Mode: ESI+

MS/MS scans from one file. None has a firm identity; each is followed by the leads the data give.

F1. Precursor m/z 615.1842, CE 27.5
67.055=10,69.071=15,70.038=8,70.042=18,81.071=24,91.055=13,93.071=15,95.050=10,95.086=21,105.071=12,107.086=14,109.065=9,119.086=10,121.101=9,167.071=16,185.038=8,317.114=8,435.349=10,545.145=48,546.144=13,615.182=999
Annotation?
Small ions: 167.071 C9H11O3+, 121.101 C9H13+, 119.086 C9H11+, 109.065 C7H9O+, 107.086 C8H11+, 105.071 C8H9+, 95.086 C7H11+, 91.055 C7H7+.

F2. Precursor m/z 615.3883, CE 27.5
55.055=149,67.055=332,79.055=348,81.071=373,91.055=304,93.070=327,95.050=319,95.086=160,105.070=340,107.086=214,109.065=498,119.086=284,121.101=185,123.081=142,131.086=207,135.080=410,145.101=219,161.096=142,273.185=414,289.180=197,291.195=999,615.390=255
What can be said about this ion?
Small ions: 145.101 C11H13+, 135.080 C9H11O+, 131.086 C10H11+, 123.081 C8H11O+, 121.101 C9H13+, 119.086 C9H11+, 109.065 C7H9O+, 107.086 C8H11+, 105.070 C8H9+, 95.050 C6H7O+, 93.070 C7H9+, 91.055 C7H7+, 81.071 C6H9+. Candidate ion formulas, none certain: C36H55O8+ (82% of fragment height). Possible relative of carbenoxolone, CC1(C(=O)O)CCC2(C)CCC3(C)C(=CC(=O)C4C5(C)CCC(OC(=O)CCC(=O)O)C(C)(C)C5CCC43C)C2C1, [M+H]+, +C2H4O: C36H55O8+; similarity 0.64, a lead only.

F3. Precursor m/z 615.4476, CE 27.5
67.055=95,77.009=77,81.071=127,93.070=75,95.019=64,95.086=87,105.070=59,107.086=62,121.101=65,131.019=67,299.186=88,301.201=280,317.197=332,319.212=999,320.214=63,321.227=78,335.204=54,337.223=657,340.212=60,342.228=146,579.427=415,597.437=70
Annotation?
Ion formula probably C34H63O9+.
Peak formulas, by exact mass: m/z 67.055 C5H7+; m/z 81.071 C6H9+; m/z 93.070 C7H9+; m/z 95.086 C7H11+; m/z 105.070 C8H9+; m/z 107.086 C8H11+; m/z 121.101 C9H13+; m/z 299.186 C16H27O5+; m/z 301.201 C16H29O5+; m/z 317.197 C16H29O6+; m/z 319.212 C16H31O6+; m/z 321.227 C16H33O6+; m/z 337.223 C16H33O7+; m/z 579.427 C34H59O7+ (loss of 2 H2O); m/z 597.437 C34H61O8+ (loss of H2O)

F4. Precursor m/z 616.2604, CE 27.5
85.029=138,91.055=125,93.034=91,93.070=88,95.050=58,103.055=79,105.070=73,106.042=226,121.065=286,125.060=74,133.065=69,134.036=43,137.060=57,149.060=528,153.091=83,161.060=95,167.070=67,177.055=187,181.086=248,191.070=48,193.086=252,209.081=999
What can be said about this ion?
[M+NH4]+ of C28H38O14; a weak lead is COc1cc(C=CCO)cc(OC)c1OC(CO)C(O)c1cc(OC)c(OC2OC(CO)C(O)C(O)C2O)c(OC)c1 or something close to it.
Peak formulas, by exact mass: m/z 85.029 C4H5O2+; m/z 91.055 C7H7+; m/z 93.034 C6H5O+; m/z 93.070 C7H9+; m/z 95.050 C6H7O+; m/z 103.055 C8H7+; m/z 105.070 C8H9+; m/z 106.042 C7H6O+•; m/z 121.065 C8H9O+; m/z 125.060 C7H9O2+; m/z 133.065 C9H9O+; m/z 137.060 C8H9O2+; m/z 149.060 C9H9O2+; m/z 153.091 C9H13O2+; m/z 161.060 C10H9O2+; m/z 167.070 C9H11O3+; m/z 177.055 C10H9O3+; m/z 181.086 C10H13O3+; m/z 191.070 C11H11O3+; m/z 193.086 C11H13O3+; m/z 209.081 C11H13O4+

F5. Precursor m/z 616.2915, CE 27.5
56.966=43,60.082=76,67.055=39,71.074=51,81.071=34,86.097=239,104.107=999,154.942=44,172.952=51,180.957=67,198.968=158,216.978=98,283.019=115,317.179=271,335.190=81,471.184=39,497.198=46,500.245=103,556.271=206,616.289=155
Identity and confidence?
Losses from the precursor: C2H4O2 to 556.271. Small ions: 104.107 C5H14NO+, 86.097 C5H12N+.

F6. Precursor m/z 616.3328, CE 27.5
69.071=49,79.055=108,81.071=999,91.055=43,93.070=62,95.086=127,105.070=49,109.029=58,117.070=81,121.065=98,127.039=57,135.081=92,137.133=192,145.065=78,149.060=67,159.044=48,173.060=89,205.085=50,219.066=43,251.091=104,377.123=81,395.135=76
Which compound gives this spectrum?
Ion formula probably C30H50NO12+.
Peak formulas, by exact mass: m/z 69.071 C5H9+; m/z 79.055 C6H7+; m/z 81.071 C6H9+; m/z 91.055 C7H7+; m/z 93.070 C7H9+; m/z 95.086 C7H11+; m/z 105.070 C8H9+; m/z 109.029 C6H5O2+; m/z 117.070 C9H9+; m/z 121.065 C8H9O+; m/z 127.039 C6H7O3+; m/z 135.081 C9H11O+; m/z 137.133 C10H17+; m/z 145.065 C10H9O+; m/z 149.060 C9H9O2+; m/z 159.044 C10H7O2+; m/z 173.060 C11H9O2+; m/z 205.085 C12H13O3+; m/z 219.066 C12H11O4+

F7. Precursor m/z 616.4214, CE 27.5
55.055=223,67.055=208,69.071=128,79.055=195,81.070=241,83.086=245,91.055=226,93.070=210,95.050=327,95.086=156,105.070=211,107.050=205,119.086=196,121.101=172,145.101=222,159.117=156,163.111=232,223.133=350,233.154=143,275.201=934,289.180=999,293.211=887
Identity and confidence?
C36H58NO7+; most likely C36H54O7 as [M+NH4]+. No structure assigned.
Peak formulas, by exact mass: m/z 55.055 C4H7+; m/z 67.055 C5H7+; m/z 69.071 C5H9+; m/z 79.055 C6H7+; m/z 81.070 C6H9+; m/z 83.086 C6H11+; m/z 91.055 C7H7+; m/z 93.070 C7H9+; m/z 95.050 C6H7O+; m/z 95.086 C7H11+; m/z 105.070 C8H9+; m/z 107.050 C7H7O+; m/z 119.086 C9H11+; m/z 121.101 C9H13+; m/z 145.101 C11H13+; m/z 159.117 C12H15+; m/z 163.111 C11H15O+; m/z 223.133 C13H19O3+; m/z 233.154 C15H21O2+; m/z 275.201 C18H27O2+; m/z 289.180 C18H25O3+; m/z 293.211 C18H29O3+

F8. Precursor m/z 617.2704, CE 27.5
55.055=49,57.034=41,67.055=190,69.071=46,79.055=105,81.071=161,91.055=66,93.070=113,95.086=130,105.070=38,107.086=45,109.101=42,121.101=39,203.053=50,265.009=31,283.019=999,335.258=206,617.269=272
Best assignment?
A weak lead: LPI 18:3, C27H47O12P, [M+Na]+.
Peak formulas, by exact mass: m/z 55.055 C4H7+; m/z 57.034 C3H5O+; m/z 67.055 C5H7+; m/z 69.071 C5H9+; m/z 79.055 C6H7+; m/z 81.071 C6H9+; m/z 91.055 C7H7+; m/z 93.070 C7H9+; m/z 95.086 C7H11+; m/z 107.086 C8H11+; m/z 109.101 C8H13+; m/z 203.053 C6H12NaO6+; m/z 283.019 C6H13NaO9P+; m/z 335.258 C21H35O3+; m/z 617.269 C27H47NaO12P+ precursor

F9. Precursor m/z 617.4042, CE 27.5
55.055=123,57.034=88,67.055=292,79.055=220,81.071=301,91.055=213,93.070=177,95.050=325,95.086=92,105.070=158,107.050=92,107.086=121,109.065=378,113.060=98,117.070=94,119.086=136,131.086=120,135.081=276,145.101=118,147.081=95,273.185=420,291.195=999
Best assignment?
Ion formula probably C36H57O8+.
Peak formulas, by exact mass: m/z 55.055 C4H7+; m/z 57.034 C3H5O+; m/z 67.055 C5H7+; m/z 79.055 C6H7+; m/z 81.071 C6H9+; m/z 91.055 C7H7+; m/z 93.070 C7H9+; m/z 95.050 C6H7O+; m/z 95.086 C7H11+; m/z 105.070 C8H9+; m/z 107.050 C7H7O+; m/z 107.086 C8H11+; m/z 109.065 C7H9O+; m/z 113.060 C6H9O2+; m/z 117.070 C9H9+; m/z 119.086 C9H11+; m/z 131.086 C10H11+; m/z 135.081 C9H11O+; m/z 145.101 C11H13+; m/z 147.081 C10H11O+; m/z 273.185 C18H25O2+; m/z 291.195 C18H27O3+

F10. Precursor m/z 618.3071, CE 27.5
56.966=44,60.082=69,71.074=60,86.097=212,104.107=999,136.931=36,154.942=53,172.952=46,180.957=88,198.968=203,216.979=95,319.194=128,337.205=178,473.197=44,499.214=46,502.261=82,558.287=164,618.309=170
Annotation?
Losses from the precursor: C2H4O2 to 558.287. Small ions: 104.107 C5H14NO+, 86.097 C5H12N+. Candidate ion formulas, none certain: C31H49NNaO8S+ (77% of fragment height).

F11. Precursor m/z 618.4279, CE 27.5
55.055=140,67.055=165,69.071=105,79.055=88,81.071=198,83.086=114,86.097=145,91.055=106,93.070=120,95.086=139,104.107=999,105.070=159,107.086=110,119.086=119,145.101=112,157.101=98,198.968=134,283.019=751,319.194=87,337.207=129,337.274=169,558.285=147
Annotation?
Small ions: 157.101 C12H13+, 145.101 C11H13+, 119.086 C9H11+, 107.086 C8H11+, 105.070 C8H9+, 104.107 C5H14NO+, 95.086 C7H11+, 93.070 C7H9+, 91.055 C7H7+, 86.097 C5H12N+, 83.086 C6H11+.

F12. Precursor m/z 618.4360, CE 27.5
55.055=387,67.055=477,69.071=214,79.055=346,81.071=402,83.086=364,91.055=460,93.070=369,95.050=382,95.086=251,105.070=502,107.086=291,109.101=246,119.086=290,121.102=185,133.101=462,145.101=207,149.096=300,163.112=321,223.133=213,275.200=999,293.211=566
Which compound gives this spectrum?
C36H60NO7+; most likely C36H56O7 as [M+NH4]+. No structure assigned.
Peak formulas, by exact mass: m/z 55.055 C4H7+; m/z 67.055 C5H7+; m/z 69.071 C5H9+; m/z 79.055 C6H7+; m/z 81.071 C6H9+; m/z 83.086 C6H11+; m/z 91.055 C7H7+; m/z 93.070 C7H9+; m/z 95.050 C6H7O+; m/z 95.086 C7H11+; m/z 105.070 C8H9+; m/z 107.086 C8H11+; m/z 109.101 C8H13+; m/z 119.086 C9H11+; m/z 121.102 C9H13+; m/z 133.101 C10H13+; m/z 145.101 C11H13+; m/z 149.096 C10H13O+; m/z 163.112 C11H15O+; m/z 223.133 C13H19O3+; m/z 275.200 C18H27O2+; m/z 293.211 C18H29O3+

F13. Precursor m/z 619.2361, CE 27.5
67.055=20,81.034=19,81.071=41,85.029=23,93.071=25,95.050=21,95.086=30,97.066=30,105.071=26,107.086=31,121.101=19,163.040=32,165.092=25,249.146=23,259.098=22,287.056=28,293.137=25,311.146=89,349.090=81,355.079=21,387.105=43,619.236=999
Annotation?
Ion formula probably C29H40NaO13+.
Peak formulas, by exact mass: m/z 67.055 C5H7+; m/z 81.034 C5H5O+; m/z 81.071 C6H9+; m/z 85.029 C4H5O2+; m/z 93.071 C7H9+; m/z 95.050 C6H7O+; m/z 95.086 C7H11+; m/z 97.066 C6H9O+; m/z 105.071 C8H9+; m/z 107.086 C8H11+; m/z 121.101 C9H13+; m/z 163.040 C9H7O3+; m/z 165.092 C10H13O2+; m/z 249.146 C13H22NaO3+; m/z 259.098 C15H15O4+; m/z 287.056 C15H11O6+; m/z 293.137 C14H22NaO5+; m/z 311.146 C14H24NaO6+; m/z 349.090 C15H18NaO8+; m/z 355.079 C17H16NaO7+; m/z 387.105 C18H20NaO8+; m/z 619.236 C29H40NaO13+ precursor

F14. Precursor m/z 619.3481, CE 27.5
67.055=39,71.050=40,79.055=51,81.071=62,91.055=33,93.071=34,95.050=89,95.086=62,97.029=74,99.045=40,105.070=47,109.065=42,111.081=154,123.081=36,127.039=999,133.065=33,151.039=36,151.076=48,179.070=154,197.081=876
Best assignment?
Ion formula probably C34H51O10+.
Peak formulas, by exact mass: m/z 71.050 C4H7O+; m/z 79.055 C6H7+; m/z 81.071 C6H9+; m/z 95.050 C6H7O+; m/z 95.086 C7H11+; m/z 97.029 C5H5O2+; m/z 99.045 C5H7O2+; m/z 105.070 C8H9+; m/z 109.065 C7H9O+; m/z 111.081 C7H11O+; m/z 127.039 C6H7O3+; m/z 151.076 C9H11O2+; m/z 179.070 C10H11O3+; m/z 197.081 C10H13O4+

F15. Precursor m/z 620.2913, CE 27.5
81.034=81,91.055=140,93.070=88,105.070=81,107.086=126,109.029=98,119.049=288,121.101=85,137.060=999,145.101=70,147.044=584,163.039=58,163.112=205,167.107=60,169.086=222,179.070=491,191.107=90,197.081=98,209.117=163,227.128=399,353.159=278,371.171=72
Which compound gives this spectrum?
Ion formula probably C28H46NO14+.
Peak formulas, by exact mass: m/z 81.034 C5H5O+; m/z 91.055 C7H7+; m/z 93.070 C7H9+; m/z 105.070 C8H9+; m/z 107.086 C8H11+; m/z 109.029 C6H5O2+; m/z 119.049 C8H7O+; m/z 121.101 C9H13+; m/z 137.060 C8H9O2+; m/z 145.101 C11H13+; m/z 147.044 C9H7O2+; m/z 163.039 C9H7O3+; m/z 163.112 C11H15O+; m/z 167.107 C10H15O2+; m/z 169.086 C9H13O3+; m/z 179.070 C10H11O3+; m/z 191.107 C12H15O2+; m/z 197.081 C10H13O4+; m/z 209.117 C12H17O3+; m/z 227.128 C12H19O4+; m/z 353.159 C18H25O7+; m/z 371.171 C18H27O8+

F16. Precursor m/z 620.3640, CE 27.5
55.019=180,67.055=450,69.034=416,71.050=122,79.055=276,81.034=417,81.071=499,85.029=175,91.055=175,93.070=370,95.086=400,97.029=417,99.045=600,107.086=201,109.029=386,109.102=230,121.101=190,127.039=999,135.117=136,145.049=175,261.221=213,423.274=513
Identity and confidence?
[M+NH4]+ of C30H50O12; a weak lead is CCC=CCC=CCC=CCCCCCCCC(=O)OCC1OC(CO)(OC2OC(CO)C(O)C(O)C2O)C(O)C1O or something close to it.
Peak formulas, by exact mass: m/z 55.019 C3H3O+; m/z 67.055 C5H7+; m/z 69.034 C4H5O+; m/z 71.050 C4H7O+; m/z 79.055 C6H7+; m/z 81.034 C5H5O+; m/z 81.071 C6H9+; m/z 85.029 C4H5O2+; m/z 91.055 C7H7+; m/z 93.070 C7H9+; m/z 95.086 C7H11+; m/z 97.029 C5H5O2+; m/z 99.045 C5H7O2+; m/z 107.086 C8H11+; m/z 109.029 C6H5O2+; m/z 109.102 C8H13+; m/z 121.101 C9H13+; m/z 127.039 C6H7O3+; m/z 135.117 C10H15+; m/z 145.049 C6H9O4+; m/z 261.221 C18H29O+; m/z 423.274 C24H39O6+ (loss of C6H15NO6)
Ranked candidates for C30H50O12 [M+NH4]+: CCC=CCC=CCC=CCCCCCCCC(=O)OCC1OC(CO)(OC2OC(CO)C(O)C(O)C2O)C(O)C1O: 0.08; CCC=CCC=CCC=CCCCCCCCC(=O)OCC1OC(OC2(CO)OC(CO)C(O)C2O)C(O)C(O)C1O: 0.07; CCC=CCC=CCC=CCCCCCCCC(=O)OCC1(OC2OC(CO)C(O)C(O)C2O)OC(CO)C(O)C1O: 0.07; other: 0.78

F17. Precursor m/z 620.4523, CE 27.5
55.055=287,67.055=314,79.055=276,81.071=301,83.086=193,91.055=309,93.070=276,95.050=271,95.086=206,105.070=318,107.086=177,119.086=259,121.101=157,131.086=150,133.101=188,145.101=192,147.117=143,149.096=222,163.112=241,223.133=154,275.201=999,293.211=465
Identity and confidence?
Ion formula probably C36H62NO7+.
Peak formulas, by exact mass: m/z 55.055 C4H7+; m/z 67.055 C5H7+; m/z 79.055 C6H7+; m/z 81.071 C6H9+; m/z 83.086 C6H11+; m/z 91.055 C7H7+; m/z 93.070 C7H9+; m/z 95.050 C6H7O+; m/z 95.086 C7H11+; m/z 105.070 C8H9+; m/z 107.086 C8H11+; m/z 119.086 C9H11+; m/z 121.101 C9H13+; m/z 131.086 C10H11+; m/z 133.101 C10H13+; m/z 145.101 C11H13+; m/z 147.117 C11H15+; m/z 149.096 C10H13O+; m/z 163.112 C11H15O+; m/z 223.133 C13H19O3+; m/z 275.201 C18H27O2+; m/z 293.211 C18H29O3+

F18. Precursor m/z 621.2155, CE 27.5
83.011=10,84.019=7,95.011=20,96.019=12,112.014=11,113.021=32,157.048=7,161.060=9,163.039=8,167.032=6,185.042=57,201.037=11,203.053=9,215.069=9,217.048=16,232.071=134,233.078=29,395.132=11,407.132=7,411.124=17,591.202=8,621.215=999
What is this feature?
[M+Na]+ of C28H38O14; a weak lead is COc1cc(C(O)C(COC2OC(CO)C(O)C(O)C2O)Oc2c(OC)cc(C=CCO)cc2OC)cc(OC)c1O or something close to it.
Peak formulas, by exact mass: m/z 83.011 C2H4NaO2+; m/z 95.011 C3H4NaO2+; m/z 113.021 C3H6NaO3+; m/z 157.048 C5H10NaO4+; m/z 161.060 C10H9O2+; m/z 163.039 C9H7O3+; m/z 167.032 C6H8NaO4+; m/z 185.042 C6H10NaO5+; m/z 201.037 C6H10NaO6+; m/z 203.053 C6H12NaO6+; m/z 215.069 C11H12NaO3+; m/z 217.048 C10H10NaO4+; m/z 232.071 C11H13NaO4+•; m/z 233.078 C11H14NaO4+; m/z 395.132 C17H24NaO9+; m/z 407.132 C18H24NaO9+; m/z 621.215 C28H38NaO14+ precursor
Ranked candidates for C28H38O14 [M+Na]+: COc1cc(C(O)C(COC2OC(CO)C(O)C(O)C2O)Oc2c(OC)cc(C=CCO)cc2OC)cc(OC)c1O: 0.12; COc1cc(C(O)C(COC2C(O)OC(CO)C(O)C2O)Oc2c(OC)cc(C=CCO)cc2OC)cc(OC)c1O: 0.04; COc1cc(C(OC2OC(CO)C(O)C(O)C2O)C(CO)Oc2c(OC)cc(C=CCO)cc2OC)cc(OC)c1O: 0.04; other: 0.80

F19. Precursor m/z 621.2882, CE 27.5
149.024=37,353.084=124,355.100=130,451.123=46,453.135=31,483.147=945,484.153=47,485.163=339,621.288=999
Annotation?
Ion formula probably C30H46NaO12+.
Peak formulas, by exact mass: m/z 353.084 C14H18NaO9+; m/z 355.100 C14H20NaO9+; m/z 451.123 C19H24NaO11+ (loss of C11H22O); m/z 483.147 C20H28NaO12+ (loss of C10H18); m/z 485.163 C20H30NaO12+ (loss of C10H16); m/z 621.288 C30H46NaO12+ precursor

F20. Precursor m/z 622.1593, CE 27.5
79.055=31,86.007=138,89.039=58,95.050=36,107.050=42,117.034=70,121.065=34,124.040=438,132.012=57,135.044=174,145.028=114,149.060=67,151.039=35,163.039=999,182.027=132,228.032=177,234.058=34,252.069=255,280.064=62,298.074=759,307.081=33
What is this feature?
Ion formula probably C28H32NO13S+.
Peak formulas, by exact mass: m/z 86.007 C3H4NS+; m/z 89.039 C7H5+; m/z 107.050 C7H7O+; m/z 117.034 C8H5O+; m/z 124.040 C6H6NO2+; m/z 132.012 C4H6NO2S+; m/z 135.044 C8H7O2+; m/z 145.028 C9H5O2+; m/z 149.060 C9H9O2+; m/z 163.039 C9H7O3+; m/z 182.027 C8H8NO2S+; m/z 228.032 C9H10NO4S+; m/z 252.069 C12H14NO3S+; m/z 280.064 C13H14NO4S+; m/z 298.074 C13H16NO5S+

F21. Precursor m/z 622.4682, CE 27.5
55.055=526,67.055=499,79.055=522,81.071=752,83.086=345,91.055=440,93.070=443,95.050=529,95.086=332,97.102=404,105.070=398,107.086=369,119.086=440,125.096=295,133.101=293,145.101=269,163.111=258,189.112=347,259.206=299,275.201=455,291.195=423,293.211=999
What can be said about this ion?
C36H64NO7+; most likely C36H60O7 as [M+NH4]+. No structure assigned.
Peak formulas, by exact mass: m/z 55.055 C4H7+; m/z 67.055 C5H7+; m/z 79.055 C6H7+; m/z 81.071 C6H9+; m/z 83.086 C6H11+; m/z 91.055 C7H7+; m/z 93.070 C7H9+; m/z 95.050 C6H7O+; m/z 95.086 C7H11+; m/z 97.102 C7H13+; m/z 105.070 C8H9+; m/z 107.086 C8H11+; m/z 119.086 C9H11+; m/z 125.096 C8H13O+; m/z 133.101 C10H13+; m/z 145.101 C11H13+; m/z 163.111 C11H15O+; m/z 189.112 C9H17O4+; m/z 259.206 C18H27O+; m/z 275.201 C18H27O2+; m/z 291.195 C18H27O3+; m/z 293.211 C18H29O3+

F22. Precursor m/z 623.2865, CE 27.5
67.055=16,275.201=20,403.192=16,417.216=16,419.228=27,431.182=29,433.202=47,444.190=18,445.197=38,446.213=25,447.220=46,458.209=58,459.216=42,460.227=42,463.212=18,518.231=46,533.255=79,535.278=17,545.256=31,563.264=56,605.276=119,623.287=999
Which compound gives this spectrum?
Ion formula probably C36H39N4O6+.
Peak formulas, by exact mass: m/z 67.055 C5H7+; m/z 275.201 C18H27O2+; m/z 417.216 C23H31NO6+•; m/z 446.213 C31H28NO2+ (loss of C5H11N3O4); m/z 458.209 C27H28N3O4+ (loss of C9H11NO2); m/z 459.216 C27H29N3O4+•; m/z 518.231 C29H32N3O6+ (loss of C7H7N); m/z 533.255 C33H33N4O3+ (loss of C3H6O3); m/z 545.256 C34H33N4O3+ (loss of C2H6O3); m/z 605.276 C36H37N4O5+ (loss of H2O); m/z 623.287 C36H39N4O6+ precursor
